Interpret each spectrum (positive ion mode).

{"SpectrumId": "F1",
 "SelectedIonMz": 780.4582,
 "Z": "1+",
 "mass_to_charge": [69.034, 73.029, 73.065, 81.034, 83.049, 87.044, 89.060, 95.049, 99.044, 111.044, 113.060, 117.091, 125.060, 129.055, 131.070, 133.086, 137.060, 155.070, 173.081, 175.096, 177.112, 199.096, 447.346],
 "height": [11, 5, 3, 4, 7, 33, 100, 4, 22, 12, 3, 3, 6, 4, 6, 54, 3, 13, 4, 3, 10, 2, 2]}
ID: Small ions: 89.060 C4H9O2+, 87.044 C4H7O2+, 69.034 C4H5O+. Possible markers: 89.060 (polyethylene glycol unit). tR 195 s.

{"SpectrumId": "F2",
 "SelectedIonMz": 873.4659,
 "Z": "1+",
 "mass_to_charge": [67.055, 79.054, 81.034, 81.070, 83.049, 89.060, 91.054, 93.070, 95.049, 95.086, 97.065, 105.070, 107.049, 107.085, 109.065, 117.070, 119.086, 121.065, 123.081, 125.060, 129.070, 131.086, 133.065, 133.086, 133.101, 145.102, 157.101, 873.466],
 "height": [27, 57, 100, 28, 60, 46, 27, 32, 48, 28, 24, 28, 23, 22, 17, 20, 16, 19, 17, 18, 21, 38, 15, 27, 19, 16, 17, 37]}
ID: Small ions: 157.101 C12H13+, 145.102 C11H13+, 133.101 C10H13+, 131.086 C10H11+, 129.070 C10H9+, 123.081 C8H11O+, 119.086 C9H11+, 117.070 C9H9+, 107.085 C8H11+, 105.070 C8H9+, 95.086 C7H11+, 93.070 C7H9+, 91.054 C7H7+, 89.060 C4H9O2+, 83.049 C5H7O+, 81.070 C6H9+, 81.034 C5H5O+, 79.054 C6H7+, 67.055 C5H7+. Possible markers: 91.054 (benzyl or tropylium), 89.060 (polyethylene glycol unit). tR 202 s.

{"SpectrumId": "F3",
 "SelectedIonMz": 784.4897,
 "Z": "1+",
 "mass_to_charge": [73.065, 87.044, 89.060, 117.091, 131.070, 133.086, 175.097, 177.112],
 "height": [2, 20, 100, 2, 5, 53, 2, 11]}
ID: Likely HO-PEG17-OH, OCCOCCOCCOCCOCCOCCOCCOCCOCCOCCOCCOCCOCCOCCOCCOCCOCCO (C34H70O18, [M+NH4]+). Class: Organooxygen compounds. tR 199 s.
Peaks: 87.044 C4H7O2+; 89.060 C4H9O2+ (*CCOCCO); 131.070 C6H11O3+; 133.086 C6H13O3+ (*CCOCCOCCO); 177.112 C8H17O4+ (*CCOCCOCCOCCO)
Ranked candidates for C34H70O18 [M+NH4]+: HO-PEG17-OH, OCCOCCOCCOCCOCCOCCOCCOCCOCCOCCOCCOCCOCCOCCOCCOCCOCCO: 0.87; not listed: 0.13

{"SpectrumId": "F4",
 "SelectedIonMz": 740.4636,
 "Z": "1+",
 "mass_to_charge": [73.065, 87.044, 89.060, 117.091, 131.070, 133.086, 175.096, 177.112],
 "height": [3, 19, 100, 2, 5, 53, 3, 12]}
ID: Likely HO-PEG16-OH, OCCOCCOCCOCCOCCOCCOCCOCCOCCOCCOCCOCCOCCOCCOCCOCCO (C32H66O17, [M+NH4]+). Class: Organooxygen compounds. tR 196 s.
Peaks: 87.044 C4H7O2+; 89.060 C4H9O2+ (*CCOCCO); 131.070 C6H11O3+; 133.086 C6H13O3+ (*CCOCCOCCO); 177.112 C8H17O4+ (*CCOCCOCCOCCO)
Ranked candidates for C32H66O17 [M+NH4]+: HO-PEG16-OH, OCCOCCOCCOCCOCCOCCOCCOCCOCCOCCOCCOCCOCCOCCOCCOCCO: 0.84; not listed: 0.16

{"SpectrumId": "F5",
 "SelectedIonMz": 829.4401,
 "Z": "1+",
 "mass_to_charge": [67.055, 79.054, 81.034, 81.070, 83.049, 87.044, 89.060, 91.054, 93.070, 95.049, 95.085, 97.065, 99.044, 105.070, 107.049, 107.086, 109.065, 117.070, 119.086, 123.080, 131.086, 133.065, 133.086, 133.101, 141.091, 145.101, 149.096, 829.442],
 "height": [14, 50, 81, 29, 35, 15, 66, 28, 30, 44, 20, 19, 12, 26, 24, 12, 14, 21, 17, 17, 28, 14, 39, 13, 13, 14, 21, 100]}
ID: Small ions: 149.096 C10H13O+, 145.101 C11H13+, 133.101 C10H13+, 131.086 C10H11+, 119.086 C9H11+, 117.070 C9H9+, 107.086 C8H11+, 105.070 C8H9+, 95.085 C7H11+, 93.070 C7H9+, 91.054 C7H7+, 89.060 C4H9O2+, 87.044 C4H7O2+, 83.049 C5H7O+, 81.070 C6H9+, 81.034 C5H5O+, 79.054 C6H7+, 67.055 C5H7+. Possible markers: 91.054 (benzyl or tropylium), 89.060 (polyethylene glycol unit). tR 199 s.

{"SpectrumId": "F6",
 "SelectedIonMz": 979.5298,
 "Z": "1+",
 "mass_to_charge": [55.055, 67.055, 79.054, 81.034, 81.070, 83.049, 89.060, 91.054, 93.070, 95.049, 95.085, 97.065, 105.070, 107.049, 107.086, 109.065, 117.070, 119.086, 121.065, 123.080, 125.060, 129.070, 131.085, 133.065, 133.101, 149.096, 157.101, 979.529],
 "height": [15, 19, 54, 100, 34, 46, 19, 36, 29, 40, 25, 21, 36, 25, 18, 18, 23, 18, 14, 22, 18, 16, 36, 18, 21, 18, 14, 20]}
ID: Small ions: 157.101 C12H13+, 149.096 C10H13O+, 133.101 C10H13+, 131.085 C10H11+, 129.070 C10H9+, 119.086 C9H11+, 117.070 C9H9+, 107.086 C8H11+, 105.070 C8H9+, 95.085 C7H11+, 93.070 C7H9+, 91.054 C7H7+, 89.060 C4H9O2+, 83.049 C5H7O+, 81.070 C6H9+, 81.034 C5H5O+, 79.054 C6H7+, 67.055 C5H7+, 55.055 C4H7+. Possible markers: 91.054 (benzyl or tropylium), 89.060 (polyethylene glycol unit). tR 196 s.

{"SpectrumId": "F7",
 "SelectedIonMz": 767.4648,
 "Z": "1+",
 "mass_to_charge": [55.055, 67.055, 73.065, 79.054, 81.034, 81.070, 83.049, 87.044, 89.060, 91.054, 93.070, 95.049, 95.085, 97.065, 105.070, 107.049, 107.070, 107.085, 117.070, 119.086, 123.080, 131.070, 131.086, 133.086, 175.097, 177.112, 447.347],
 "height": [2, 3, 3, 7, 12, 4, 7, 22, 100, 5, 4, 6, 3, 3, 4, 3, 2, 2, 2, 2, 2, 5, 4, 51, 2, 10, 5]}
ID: Likely HO-PEG17-OH, OCCOCCOCCOCCOCCOCCOCCOCCOCCOCCOCCOCCOCCOCCOCCOCCOCCO (C34H70O18, [M+H]+). This scan alone may not settle the call. tR 200 s.
Peaks: 79.054 C6H7+; 81.034 C5H5O+; 83.049 C5H7O+; 87.044 C4H7O2+; 89.060 C4H9O2+ (*CCOCCO); 91.054 C7H7+; 93.070 C7H9+; 95.049 C6H7O+; 105.070 C8H9+; 131.070 C6H11O3+; 131.086 C10H11+; 133.086 C6H13O3+ (*CCOCCOCCO); 177.112 C8H17O4+ (*CCOCCOCCOCCO)
Ranked candidates for C34H70O18 [M+H]+: HO-PEG17-OH, OCCOCCOCCOCCOCCOCCOCCOCCOCCOCCOCCOCCOCCOCCOCCOCCOCCO: 0.73; not listed: 0.27

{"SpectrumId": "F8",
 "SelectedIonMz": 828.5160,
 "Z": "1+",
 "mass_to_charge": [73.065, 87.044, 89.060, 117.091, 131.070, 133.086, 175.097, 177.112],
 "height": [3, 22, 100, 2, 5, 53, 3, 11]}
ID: Likely OCCOCCOCCOCCOCCOCCOCCOCCOCCOCCOCCOCCOCCOCCOCCOCCOCCOCCO (C36H74O19, [M+NH4]+). Class: Organooxygen compounds. tR 203 s.
Peaks: 87.044 C4H7O2+; 89.060 C4H9O2+ (*CCOCCO); 131.070 C6H11O3+; 133.086 C6H13O3+ (*CCOCCOCCO); 177.112 C8H17O4+ (*CCOCCOCCOCCO)
Ranked candidates for C36H74O19 [M+NH4]+: OCCOCCOCCOCCOCCOCCOCCOCCOCCOCCOCCOCCOCCOCCOCCOCCOCCOCCO: 0.70; not listed: 0.30

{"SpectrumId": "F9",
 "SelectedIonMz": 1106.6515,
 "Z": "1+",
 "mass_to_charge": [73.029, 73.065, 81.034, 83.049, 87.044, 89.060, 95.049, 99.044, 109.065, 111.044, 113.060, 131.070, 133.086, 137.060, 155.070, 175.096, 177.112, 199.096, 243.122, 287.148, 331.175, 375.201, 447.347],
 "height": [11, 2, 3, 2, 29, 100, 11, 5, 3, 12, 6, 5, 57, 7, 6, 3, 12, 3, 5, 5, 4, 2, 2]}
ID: Ion C48H100NO26+, likely [2M+NH4]+ of C24H48O13; structure open. Another ion of the same compound would help confirm this. tR 204 s.
Peaks: 73.029 C3H5O2+; 87.044 C4H7O2+; 89.060 C4H9O2+; 95.049 C6H7O+; 99.044 C5H7O2+; 111.044 C6H7O2+; 113.060 C6H9O2+; 131.070 C6H11O3+; 133.086 C6H13O3+; 137.060 C8H9O2+; 155.070 C8H11O3+; 177.112 C8H17O4+; 243.122 C12H19O5+; 287.148 C14H23O6+

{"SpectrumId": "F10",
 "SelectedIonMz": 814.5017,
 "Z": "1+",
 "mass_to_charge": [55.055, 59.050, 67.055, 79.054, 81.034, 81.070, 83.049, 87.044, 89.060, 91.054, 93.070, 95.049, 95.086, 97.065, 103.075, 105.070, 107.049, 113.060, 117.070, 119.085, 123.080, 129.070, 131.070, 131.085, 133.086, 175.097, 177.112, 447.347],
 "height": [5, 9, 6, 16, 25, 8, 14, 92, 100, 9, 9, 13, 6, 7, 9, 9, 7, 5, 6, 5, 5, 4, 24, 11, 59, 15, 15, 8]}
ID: Ion C35H76NO19+, likely [M+NH4]+ of C35H72O19; structure open. This scan alone may not settle the call. tR 203 s.
Peaks: 55.055 C4H7+; 59.050 C3H7O+; 67.055 C5H7+; 79.054 C6H7+; 81.034 C5H5O+; 81.070 C6H9+; 83.049 C5H7O+; 87.044 C4H7O2+; 89.060 C4H9O2+; 91.054 C7H7+; 93.070 C7H9+; 95.049 C6H7O+; 95.086 C7H11+; 97.065 C6H9O+; 103.075 C5H11O2+; 105.070 C8H9+; 107.049 C7H7O+; 113.060 C6H9O2+; 117.070 C9H9+; 119.085 C9H11+; 123.080 C8H11O+; 129.070 C10H9+; 131.070 C6H11O3+; 131.085 C10H11+; 133.086 C6H13O3+; 175.097 C8H15O4+; 177.112 C8H17O4+; 447.347 C28H47O4+
Ranked candidates for C35H72O19 [M+NH4]+: OCCOCCOCCOCCOCCOCCOCCOCCOCCOCCOCCOCCOCCOCCOCCOCCOCC(O)CO (in silico): 0.06; OCCOCCOCCOCCOCC(COCCOCCOCCO)(COCCOCCOCCOCCO)COCCOCCOCCOCCO: 0.04; not listed: 0.90

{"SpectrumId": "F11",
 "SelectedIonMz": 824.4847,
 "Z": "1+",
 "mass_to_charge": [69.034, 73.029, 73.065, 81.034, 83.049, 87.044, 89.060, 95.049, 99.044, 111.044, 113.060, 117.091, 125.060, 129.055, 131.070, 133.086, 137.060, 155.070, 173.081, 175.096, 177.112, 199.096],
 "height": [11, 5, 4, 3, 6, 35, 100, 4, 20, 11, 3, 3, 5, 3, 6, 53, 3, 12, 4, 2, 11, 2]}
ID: Best ion formula, uncertain: C36H74NO19+. tR 198 s.
Peaks: 69.034 C4H5O+; 73.029 C3H5O2+; 83.049 C5H7O+; 87.044 C4H7O2+; 89.060 C4H9O2+; 99.044 C5H7O2+; 111.044 C6H7O2+; 125.060 C7H9O2+; 131.070 C6H11O3+; 133.086 C6H13O3+; 155.070 C8H11O3+; 177.112 C8H17O4+
Ranked candidates for C36H70O19 [M+NH4]+: OCCOCCOCCOCCOCCOCCOCCOCCOC1COC2C(OCCOCCOCCOCCOCCOCCOCCO)COC12 (in silico): 0.09; OCCOCCOCCOCCOCCOCCOCCOCCOCCOC1COC2C(OCCOCCOCCOCCOCCOCCO)COC12 (in silico): 0.03; not listed: 0.88

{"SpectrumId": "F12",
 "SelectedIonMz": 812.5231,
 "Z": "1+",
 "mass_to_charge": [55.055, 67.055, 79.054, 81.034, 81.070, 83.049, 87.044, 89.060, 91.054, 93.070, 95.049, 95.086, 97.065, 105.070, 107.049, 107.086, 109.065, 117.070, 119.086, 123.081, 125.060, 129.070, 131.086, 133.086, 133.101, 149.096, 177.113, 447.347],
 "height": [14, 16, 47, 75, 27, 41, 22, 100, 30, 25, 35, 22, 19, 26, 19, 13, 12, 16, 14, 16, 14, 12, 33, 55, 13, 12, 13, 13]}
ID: Ion C36H78NO18+, likely [M+NH4]+ of C36H74O18; structure open. Class: Organooxygen compounds. This scan alone may not settle the call. tR 201 s.
Peaks: 55.055 C4H7+; 67.055 C5H7+; 79.054 C6H7+; 81.034 C5H5O+; 81.070 C6H9+; 83.049 C5H7O+; 87.044 C4H7O2+; 89.060 C4H9O2+; 91.054 C7H7+; 93.070 C7H9+; 95.049 C6H7O+; 95.086 C7H11+; 97.065 C6H9O+; 105.070 C8H9+; 107.049 C7H7O+; 107.086 C8H11+; 109.065 C7H9O+; 117.070 C9H9+; 119.086 C9H11+; 123.081 C8H11O+; 125.060 C7H9O2+; 129.070 C10H9+; 131.086 C10H11+; 133.086 C6H13O3+; 133.101 C10H13+; 149.096 C10H13O+; 177.113 C8H17O4+
Ranked candidates for C36H74O18 [M+NH4]+: CCC(COCCOCCOCCOCCOCCO)(COCCOCCOCCOCCOCCO)COCCOCCOCCOCCOCCO: 0.29; CCC(COCCOCCOCCOCCO)(COCCOCCOCCOCCO)COCCOCCOCCOCCOCCOCCOCCO (in silico): 0.04; CCC(CO)(COCCOCCOCCOCCOCCOCCOCCO)COCCOCCOCCOCCOCCOCCOCCOCCO (in silico): 0.03; not listed: 0.64

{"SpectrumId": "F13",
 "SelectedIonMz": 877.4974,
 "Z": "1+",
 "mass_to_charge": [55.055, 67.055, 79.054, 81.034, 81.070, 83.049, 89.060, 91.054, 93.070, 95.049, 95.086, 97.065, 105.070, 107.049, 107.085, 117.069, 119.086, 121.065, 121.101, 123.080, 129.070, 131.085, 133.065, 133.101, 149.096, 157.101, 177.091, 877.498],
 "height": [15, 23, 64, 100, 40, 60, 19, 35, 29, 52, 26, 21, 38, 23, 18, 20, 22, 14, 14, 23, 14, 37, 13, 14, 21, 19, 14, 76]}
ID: Ion C40H77O20+, likely [2M+H]+ of C20H38O10; structure open. Another ion of the same compound would help confirm this. tR 207 s.
Peaks: 55.055 C4H7+; 67.055 C5H7+; 79.054 C6H7+; 81.034 C5H5O+; 81.070 C6H9+; 83.049 C5H7O+; 89.060 C4H9O2+; 91.054 C7H7+; 93.070 C7H9+; 95.049 C6H7O+; 95.086 C7H11+; 97.065 C6H9O+; 105.070 C8H9+; 107.049 C7H7O+; 107.085 C8H11+; 117.069 C9H9+; 119.086 C9H11+; 121.065 C8H9O+; 123.080 C8H11O+; 129.070 C10H9+; 131.085 C10H11+; 133.065 C9H9O+; 133.101 C10H13+; 149.096 C10H13O+; 157.101 C12H13+; 177.091 C11H13O2+; 877.498 C40H77O20+ precursor

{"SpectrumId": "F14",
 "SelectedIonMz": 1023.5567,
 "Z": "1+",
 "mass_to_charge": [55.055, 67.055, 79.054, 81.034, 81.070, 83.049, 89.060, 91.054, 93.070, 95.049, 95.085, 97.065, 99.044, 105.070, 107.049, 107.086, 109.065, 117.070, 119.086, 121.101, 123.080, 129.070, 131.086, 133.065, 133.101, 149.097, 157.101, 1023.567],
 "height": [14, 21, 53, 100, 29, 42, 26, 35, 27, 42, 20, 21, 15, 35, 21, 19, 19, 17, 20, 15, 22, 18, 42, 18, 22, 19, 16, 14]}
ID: Best ion formula, uncertain: C44H88NaO24+. Another ion of the same compound would help confirm this. tR 200 s.
Peaks: 55.055 C4H7+; 67.055 C5H7+; 79.054 C6H7+; 81.034 C5H5O+; 81.070 C6H9+; 83.049 C5H7O+; 89.060 C4H9O2+; 91.054 C7H7+; 93.070 C7H9+; 95.049 C6H7O+; 95.085 C7H11+; 97.065 C6H9O+; 99.044 C5H7O2+; 105.070 C8H9+; 107.049 C7H7O+; 107.086 C8H11+; 109.065 C7H9O+; 117.070 C9H9+; 119.086 C9H11+; 123.080 C8H11O+; 129.070 C10H9+; 131.086 C10H11+; 133.065 C9H9O+; 133.101 C10H13+; 149.097 C10H13O+; 157.101 C12H13+; 1023.567 C44H88NaO24+ precursor

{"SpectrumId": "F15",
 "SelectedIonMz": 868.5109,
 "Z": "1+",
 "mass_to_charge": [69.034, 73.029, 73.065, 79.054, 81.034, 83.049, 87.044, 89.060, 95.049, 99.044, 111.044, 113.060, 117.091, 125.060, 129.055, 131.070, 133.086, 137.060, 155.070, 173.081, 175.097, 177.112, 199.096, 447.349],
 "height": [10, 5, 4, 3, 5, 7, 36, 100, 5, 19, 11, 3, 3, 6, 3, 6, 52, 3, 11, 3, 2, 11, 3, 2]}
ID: Small ions: 89.060 C4H9O2+, 87.044 C4H7O2+, 73.029 C3H5O2+, 69.034 C4H5O+. Possible markers: 89.060 (polyethylene glycol unit). tR 202 s.

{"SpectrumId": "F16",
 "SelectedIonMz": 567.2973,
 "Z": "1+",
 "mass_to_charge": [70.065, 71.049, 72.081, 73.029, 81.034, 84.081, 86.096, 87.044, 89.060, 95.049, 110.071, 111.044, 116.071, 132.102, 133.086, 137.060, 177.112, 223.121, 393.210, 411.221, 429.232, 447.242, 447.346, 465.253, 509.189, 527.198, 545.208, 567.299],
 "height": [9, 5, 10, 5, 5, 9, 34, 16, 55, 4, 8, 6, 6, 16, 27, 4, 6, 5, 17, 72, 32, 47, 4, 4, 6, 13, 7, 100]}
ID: Small ions: 116.071 C5H10NO2+, 89.060 C4H9O2+, 87.044 C4H7O2+, 86.096 C5H12N+, 84.081 C5H10N+, 81.034 C5H5O+, 73.029 C3H5O2+, 72.081 C4H10N+, 71.049 C4H7O+, 70.065 C4H8N+. Possible markers: 89.060 (polyethylene glycol unit), 86.096 (leucine or isoleucine immonium). tR 198 s.

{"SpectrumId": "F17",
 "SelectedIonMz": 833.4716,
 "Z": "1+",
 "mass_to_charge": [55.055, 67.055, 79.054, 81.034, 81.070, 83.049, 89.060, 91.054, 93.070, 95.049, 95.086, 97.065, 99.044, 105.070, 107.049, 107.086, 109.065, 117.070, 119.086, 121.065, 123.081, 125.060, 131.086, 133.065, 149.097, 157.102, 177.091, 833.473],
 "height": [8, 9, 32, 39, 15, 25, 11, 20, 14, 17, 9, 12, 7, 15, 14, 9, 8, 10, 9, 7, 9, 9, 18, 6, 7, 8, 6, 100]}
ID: [M+Na]+ of C36H74O19; best candidate, uncertain: OCCOCCOCCOCCOCCOCCOCCOCCOCCOCCOCCOCCOCCOCCOCCOCCOCCOCCO. Class: Organooxygen compounds. Another ion of the same compound would help confirm this. tR 204 s.
Peaks: 55.055 C4H7+; 67.055 C5H7+; 79.054 C6H7+; 81.034 C5H5O+; 81.070 C6H9+; 83.049 C5H7O+; 89.060 C4H9O2+; 91.054 C7H7+; 93.070 C7H9+; 95.049 C6H7O+; 95.086 C7H11+; 97.065 C6H9O+; 99.044 C5H7O2+; 105.070 C8H9+; 107.049 C7H7O+; 107.086 C8H11+; 109.065 C7H9O+; 117.070 C9H9+; 119.086 C9H11+; 121.065 C8H9O+; 123.081 C8H11O+; 125.060 C7H9O2+; 131.086 C10H11+; 133.065 C9H9O+; 149.097 C10H13O+; 157.102 C12H13+; 177.091 C11H13O2+; 833.473 C36H74NaO19+ precursor

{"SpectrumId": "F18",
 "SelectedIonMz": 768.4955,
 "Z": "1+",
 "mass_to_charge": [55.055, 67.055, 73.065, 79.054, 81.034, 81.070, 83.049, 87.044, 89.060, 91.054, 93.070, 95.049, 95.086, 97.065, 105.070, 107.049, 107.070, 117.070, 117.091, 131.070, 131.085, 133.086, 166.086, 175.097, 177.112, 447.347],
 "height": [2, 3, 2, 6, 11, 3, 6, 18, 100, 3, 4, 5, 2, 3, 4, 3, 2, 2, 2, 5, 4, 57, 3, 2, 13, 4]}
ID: Ion C34H74NO17+, likely [M+NH4]+ of C34H70O17; structure open. Class: Organooxygen compounds. This scan alone may not settle the call. tR 196 s.
Peaks: 79.054 C6H7+; 81.034 C5H5O+; 83.049 C5H7O+; 87.044 C4H7O2+; 89.060 C4H9O2+; 95.049 C6H7O+; 131.070 C6H11O3+; 131.085 C10H11+; 133.086 C6H13O3+; 177.112 C8H17O4+

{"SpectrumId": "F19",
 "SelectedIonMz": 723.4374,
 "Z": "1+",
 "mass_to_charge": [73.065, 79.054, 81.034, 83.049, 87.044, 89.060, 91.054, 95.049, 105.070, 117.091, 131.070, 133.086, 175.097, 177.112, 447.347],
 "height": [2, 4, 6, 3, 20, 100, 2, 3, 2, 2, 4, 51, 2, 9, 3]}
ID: Likely HO-PEG16-OH, OCCOCCOCCOCCOCCOCCOCCOCCOCCOCCOCCOCCOCCOCCOCCOCCO (C32H66O17, [M+H]+). Class: Organooxygen compounds. This scan alone may not settle the call. tR 197 s.
Peaks: 81.034 C5H5O+; 87.044 C4H7O2+; 89.060 C4H9O2+ (*CCOCCO); 131.070 C6H11O3+; 133.086 C6H13O3+ (*CCOCCOCCO); 177.112 C8H17O4+ (*CCOCCOCCOCCO)
Ranked candidates for C32H66O17 [M+H]+: HO-PEG16-OH, OCCOCCOCCOCCOCCOCCOCCOCCOCCOCCOCCOCCOCCOCCOCCOCCO: 0.86; not listed: 0.14

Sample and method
Species: Homo sapiens
MS platform: Q Exactive
Study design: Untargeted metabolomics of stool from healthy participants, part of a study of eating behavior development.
Method: C18 RP-UHPLC, Q Exactive, positive mode
Clinical group: healthy
Material: stool
Extract: ethanol-water (9:1)
Dataset: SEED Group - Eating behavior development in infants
